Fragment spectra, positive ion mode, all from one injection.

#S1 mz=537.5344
254.245 6 C16H32NO+
281.294 18 C18H37N2+
282.279 100 C18H36NO+
282.759 3
283.284 19
284.284 5
299.306 13 C18H39N2O+
300.310 2
537.535 60 C34H69N2O2+ precursor
Annotation: [M+H]+ of C34H68N2O2; a weak lead is N-[2-(hexadecanoylamino)ethyl]hexadecanamide, CCCCCCCCCCCCCCCC(=O)NCCNC(=O)CCCCCCCCCCCCCCC or something close to it. Estimated probability 0.66. Elutes at 12.6 min.
Chance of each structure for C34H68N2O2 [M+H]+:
  66% N-[2-(hexadecanoylamino)ethyl]hexadecanamide, CCCCCCCCCCCCCCCC(=O)NCCNC(=O)CCCCCCCCCCCCCCC
  34% other

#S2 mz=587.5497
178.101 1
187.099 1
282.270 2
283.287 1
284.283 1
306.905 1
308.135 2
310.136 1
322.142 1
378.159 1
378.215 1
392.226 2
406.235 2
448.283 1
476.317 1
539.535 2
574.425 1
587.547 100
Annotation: Ion formula C36H72N2NaO2+; adduct and structure open. Another ion of the same compound would help confirm this. Elutes at 12.6 min.

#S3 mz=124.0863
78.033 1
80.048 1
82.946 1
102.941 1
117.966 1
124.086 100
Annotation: C6H10N3+; most likely C6H9N3 as [M+H]+. No structure assigned. Elutes at 12.7 min.

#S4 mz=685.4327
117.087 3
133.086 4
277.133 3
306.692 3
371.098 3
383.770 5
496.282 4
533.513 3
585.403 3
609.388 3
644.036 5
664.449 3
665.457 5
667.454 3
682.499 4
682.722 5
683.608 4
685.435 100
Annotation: Best ion formula, uncertain: C42H63NaO4P+. Another ion of the same compound would help confirm this. Elutes at 12.5 min.

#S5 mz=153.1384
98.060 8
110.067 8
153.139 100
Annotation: Best ion formula, uncertain: C9H17N2+. A better scan would help confirm this. Elutes at 12.4 min.

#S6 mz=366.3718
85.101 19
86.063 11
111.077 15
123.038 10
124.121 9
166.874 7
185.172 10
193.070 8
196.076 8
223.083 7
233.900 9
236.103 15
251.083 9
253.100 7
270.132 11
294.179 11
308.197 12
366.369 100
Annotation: Best ion formula, uncertain: C24H48NO+. Elutes at 12.7 min.

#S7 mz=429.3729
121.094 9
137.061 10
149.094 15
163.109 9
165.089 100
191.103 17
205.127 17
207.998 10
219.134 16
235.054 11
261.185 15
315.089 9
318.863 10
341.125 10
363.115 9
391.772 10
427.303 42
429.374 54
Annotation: Ion formula C29H49O2+; adduct and structure open. Some main peaks are unassigned, so the spectrum may be mixed. Elutes at 12.8 min.

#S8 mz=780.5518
86.096 2
125.000 4
146.981 7 C2H5NaO4P+
184.073 100
185.077 4
575.505 2
597.485 5
598.489 2
721.480 5 C39H71NaO8P+ (C3H9N lost)
722.483 2
780.553 23 C42H80NNaO8P+ precursor
Annotation: Best ion formula, uncertain: C42H80NNaO8P+. Estimated probability 0.62. Elutes at 12.5 min.

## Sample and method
Species: Mus musculus
MS platform: maXis
Health: autism spectrum disorder model
Title: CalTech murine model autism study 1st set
